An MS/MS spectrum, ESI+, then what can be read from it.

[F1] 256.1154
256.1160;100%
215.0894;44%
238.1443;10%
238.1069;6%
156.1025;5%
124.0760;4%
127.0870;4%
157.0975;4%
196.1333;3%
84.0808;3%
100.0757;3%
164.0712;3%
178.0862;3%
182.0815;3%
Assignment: Ion C10H19NNaO5+, likely [M+Na]+ of C10H19NO5; structure open. This ion alone may not settle the call. Elutes at 80 s.
Peak formulas, by exact mass: 84.0808: C5H10N+ (loss of C5H9NaO5); 100.0757: C5H10NO+ (loss of C5H9NaO4); 124.0760: C7H10NO+ (loss of C3H9NaO4); 156.1025: C8H14NO2+ (loss of C2H5NaO3); 164.0712: C9H10NO2+ (loss of CH9NaO3); 178.0862: C10H12NO2+ (loss of H7NaO3); 182.0815: C9H12NO3+ (loss of CH7NaO2); 215.0894: C8H16NaO5+ (loss of C2H3N); 256.1160: C10H19NNaO5+ precursor

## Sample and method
Source given for the study: environmental samples
Mass spectrometer: Q Exactive
Preparation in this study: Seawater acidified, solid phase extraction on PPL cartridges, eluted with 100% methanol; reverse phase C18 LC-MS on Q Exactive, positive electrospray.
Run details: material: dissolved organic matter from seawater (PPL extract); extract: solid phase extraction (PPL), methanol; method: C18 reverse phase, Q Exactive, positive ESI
Project: Lab ETNP 2017 and 2018
